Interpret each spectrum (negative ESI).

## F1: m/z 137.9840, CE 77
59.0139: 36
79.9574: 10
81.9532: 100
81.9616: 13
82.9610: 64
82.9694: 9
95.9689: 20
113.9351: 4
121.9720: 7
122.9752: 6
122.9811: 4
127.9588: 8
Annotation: Reads as inorganic or metal-containing ion. (p = 0.80). tR 166 s.

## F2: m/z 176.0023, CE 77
63.9625: 34
72.9932: 20 C2HO3-
78.9860: 10 CH3O2S- (C4H3NO2 lost)
79.9574: 13
86.1045: 9
103.9567: 20
117.0535: 9
132.0126: 76 C4H6NO2S- (CO2 lost)
134.0474: 100
149.8277: 9
176.0025: 83 C5H6NO4S- precursor
Annotation: Likely formula C5H7NO4S ([M-H]-, ion C5H6NO4S-). (p = 0.97). tR 168 s.
Candidates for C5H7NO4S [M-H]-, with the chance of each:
  2-(1-cyanoethylsulfonyl)acetic acid, CC(C#N)S(=O)(=O)CC(=O)O: 0.43
  2-(2-cyanoethylsulfonyl)acetic acid, N#CCCS(=O)(=O)CC(=O)O: 0.13
  4-methyl-1,1-dioxo-1,4-thiazinane-3,5-dione, CN1C(=O)CS(=O)(=O)CC1=O: 0.08
  Tidiacic, O=C(O)C1CSC(C(=O)O)N1: 0.03
  something else: 0.33

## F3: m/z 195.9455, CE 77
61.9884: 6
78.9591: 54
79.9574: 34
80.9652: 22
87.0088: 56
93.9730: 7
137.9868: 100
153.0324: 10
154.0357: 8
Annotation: Reads as salt cluster ion (C2H4NO4SClNa-). (p = 0.86). tR 170 s.

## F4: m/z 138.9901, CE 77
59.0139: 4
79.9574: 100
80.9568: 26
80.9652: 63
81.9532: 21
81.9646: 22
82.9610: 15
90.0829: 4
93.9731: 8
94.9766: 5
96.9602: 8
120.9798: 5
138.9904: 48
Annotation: Likely formula C2H5NO4S ([M-H]-, ion C2H4NO4S-). What was isolated is the M+1 isotope of that ion. (p = 0.92). tR 170 s.

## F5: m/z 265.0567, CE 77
59.0139: 6 C2H3O2-
61.9884: 4
87.0088: 100 C3H3O3-
96.9601: 5
Annotation: Tentative composition C9H13O9-. (p = 0.79). tR 171 s.
Candidates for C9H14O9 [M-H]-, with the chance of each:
  CC(=O)C(=O)OC1(O)OC(CO)C(O)C(O)C1O: 0.27
  something else: 0.73

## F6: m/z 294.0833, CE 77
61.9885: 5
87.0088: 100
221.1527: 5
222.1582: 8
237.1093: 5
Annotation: Fragments with one fitting formula: 87.0088 C3H3O3-. Formula candidates: C10H16NO9- (score 0.74, explains 44%). Top candidate: [M-H]- of C10H17NO9. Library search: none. tR 172 s.

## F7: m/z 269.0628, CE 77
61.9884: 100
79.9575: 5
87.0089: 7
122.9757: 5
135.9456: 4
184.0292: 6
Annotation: Fragments with one fitting formula: 87.0089 C3H3O3-. Formula candidates: C7H13N2O9- (score 0.37, explains 38%). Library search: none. tR 173 s.

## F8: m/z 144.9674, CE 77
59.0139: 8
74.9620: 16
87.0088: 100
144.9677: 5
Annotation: Formula: undetermined. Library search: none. tR 173 s.

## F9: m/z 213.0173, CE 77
87.0088: 100 C3H3O3-
131.0714: 20
197.9918: 16
213.0140: 8
Annotation: Tentative composition C6H10ClO6-. (p = 0.77). tR 175 s.
Candidates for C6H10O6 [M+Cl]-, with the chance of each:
  2,3,4-trihydroxy-5-(hydroxymethyl)oxolane-2-carbaldehyde, O=CC1(O)OC(CO)C(O)C1O: 0.08
  Glucosone, O=CC(=O)C(O)C(O)C(O)CO: 0.08
  [(2R,3S,4R)-3,4,5-trihydroxy-1-oxopentan-2-yl] formate, O=COC(C=O)C(O)C(O)CO: 0.05
  [2,4-dihydroxy-5-(hydroxymethyl)oxolan-3-yl] formate, O=COC1C(O)OC(CO)C1O: 0.04
  2-hydroxy-2-[(1R,2R)-1,2,3-trihydroxypropyl]propanedial, O=CC(O)(C=O)C(O)C(O)CO: 0.04
  something else: 0.71

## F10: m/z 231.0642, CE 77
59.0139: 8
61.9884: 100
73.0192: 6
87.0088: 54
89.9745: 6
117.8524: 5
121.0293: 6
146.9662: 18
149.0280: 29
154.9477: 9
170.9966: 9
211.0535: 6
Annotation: Composition C7H16ClO6-; not identified further. Another ion of the same compound would help confirm this. Much of the strong signal is not assigned to this ion. tR 179 s.

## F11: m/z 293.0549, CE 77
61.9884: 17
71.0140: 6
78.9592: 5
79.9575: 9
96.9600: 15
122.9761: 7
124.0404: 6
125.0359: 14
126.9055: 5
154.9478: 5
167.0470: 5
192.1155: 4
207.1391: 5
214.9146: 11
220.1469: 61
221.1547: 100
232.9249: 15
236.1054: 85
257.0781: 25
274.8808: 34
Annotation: Composition C10H14ClN2O6-; not identified further. Much of the strong signal is not assigned to this ion. tR 181 s.

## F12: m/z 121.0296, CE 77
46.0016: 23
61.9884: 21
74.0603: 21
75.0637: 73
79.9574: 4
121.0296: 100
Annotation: Tentative composition C7H5O2-. tR 181 s.

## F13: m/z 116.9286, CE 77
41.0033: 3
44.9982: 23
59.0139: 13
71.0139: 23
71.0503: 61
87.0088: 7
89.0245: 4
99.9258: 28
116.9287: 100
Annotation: Formula: undetermined. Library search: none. The spectrum may be mixed. tR 184 s.

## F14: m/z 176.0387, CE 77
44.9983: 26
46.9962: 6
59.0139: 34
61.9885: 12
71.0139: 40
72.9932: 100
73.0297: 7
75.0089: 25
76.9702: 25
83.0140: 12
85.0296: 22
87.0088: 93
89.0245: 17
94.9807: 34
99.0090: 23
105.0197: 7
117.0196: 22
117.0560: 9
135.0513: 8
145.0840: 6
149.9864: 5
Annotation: Fragments with one fitting formula: 117.0560 C5H9O3-, 99.0090 C4H3O3-, 89.0245 C3H5O3-, 87.0088 C3H3O3-, 85.0296 C4H5O2-, 83.0140 C4H3O2-, 75.0089 C2H3O3-, 73.0297 C3H5O2-, 72.9932 C2HO3-, 71.0139 C3H3O2-, 59.0139 C2H3O2-. Commonly read as 89.0245 (lactate), though other structures fit. Formula: undetermined. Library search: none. The spectrum may be mixed. tR 185 s.

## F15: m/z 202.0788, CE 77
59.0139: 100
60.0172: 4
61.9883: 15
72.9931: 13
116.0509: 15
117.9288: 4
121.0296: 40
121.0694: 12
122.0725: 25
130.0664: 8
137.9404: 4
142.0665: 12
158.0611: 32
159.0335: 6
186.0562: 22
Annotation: Fragments with one fitting formula: 122.0725 C6H8N3-. Formula: undetermined. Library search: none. tR 185 s.

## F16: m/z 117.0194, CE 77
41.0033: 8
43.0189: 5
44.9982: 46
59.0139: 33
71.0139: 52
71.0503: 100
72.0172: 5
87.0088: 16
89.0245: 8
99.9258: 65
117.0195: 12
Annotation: Composition C4H5O4-; not identified further. The spectrum may be mixed. tR 186 s.

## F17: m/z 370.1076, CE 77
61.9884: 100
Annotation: Tentative composition C15H20N3O6S-. This scan alone may not settle the call. (p = 0.76). tR 186 s.

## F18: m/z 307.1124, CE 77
61.9885: 4
82.0173: 9
83.0251: 6 C3H3N2O-
91.0553: 6 C7H7- (*Cc1ccccc1)
98.0248: 50 C4H4NO2-
115.0513: 12 C4H7N2O2-
117.0349: 4 C8H5O- (*C(=O)Cc1ccccc1)
134.0613: 11 C8H8NO- (*NC(=O)Cc1ccccc1)
137.0722: 18 C7H9N2O-
189.1031: 6 C11H13N2O-
229.1347: 100 C14H17N2O- (CH2O2S lost)
233.0933: 18 C12H13N2O3- (C3H6S lost)
Annotation: Likely benzylpenilloic acid, CC1(C)SC(CNC(=O)Cc2ccccc2)NC1C(=O)O (C15H20N2O3S, [M-H]-). (p = 0.78). tR 187 s.
Candidates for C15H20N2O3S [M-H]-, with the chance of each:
  benzylpenilloic acid, CC1(C)SC(CNC(=O)Cc2ccccc2)NC1C(=O)O: 0.78
  something else: 0.22

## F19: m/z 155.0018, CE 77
59.0139: 100 C2H3O2- (CH4O3S lost)
76.9701: 8 CHO2S- (C2H6O3 lost)
Annotation: Tentative composition C3H7O5S-. This spectrum alone may not be enough to confirm it. (p = 0.84). tR 188 s.
Candidates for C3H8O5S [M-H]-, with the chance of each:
  LLQ, O=S(=O)(O)CC(O)CO: 0.45
  2,2-dihydroxypropane-1-sulfonic acid, CC(O)(O)CS(=O)(=O)O: 0.03
  something else: 0.52

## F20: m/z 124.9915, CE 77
61.9884: 4
79.9574: 52
81.9531: 3
94.9808: 21 CH3O3S- (CH2O lost)
106.9809: 5 C2H3O3S- (H2O lost)
124.9914: 100 C2H5O4S- precursor
Annotation: Likely Isethionic acid, O=S(=O)(O)CCO (C2H6O4S, [M-H]-). Likely class: Organic sulfonic acids and derivatives. (p = 0.89). tR 189 s.
Candidates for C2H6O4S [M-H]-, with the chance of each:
  Isethionic acid, O=S(=O)(O)CCO: 0.89
  something else: 0.11

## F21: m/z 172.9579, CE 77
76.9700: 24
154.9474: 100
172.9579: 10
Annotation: Reads as inorganic or metal-containing ion. (p = 0.80). tR 189 s.

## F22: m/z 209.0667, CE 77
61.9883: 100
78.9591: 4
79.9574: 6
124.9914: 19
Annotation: Tentative composition C7H13O7-. Much of the strong signal is not assigned to this ion. tR 189 s.

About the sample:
Sample origin: Mus musculus
Mass spectrometer: Thermo orbitrap exploris 240
Study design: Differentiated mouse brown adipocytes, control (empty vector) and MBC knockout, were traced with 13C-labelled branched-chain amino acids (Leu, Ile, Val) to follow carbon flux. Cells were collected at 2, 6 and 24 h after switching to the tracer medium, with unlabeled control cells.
Time: 24 h
Treatment: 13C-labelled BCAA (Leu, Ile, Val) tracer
Material: differentiated brown adipocytes
Genotype: control (empty vector)
This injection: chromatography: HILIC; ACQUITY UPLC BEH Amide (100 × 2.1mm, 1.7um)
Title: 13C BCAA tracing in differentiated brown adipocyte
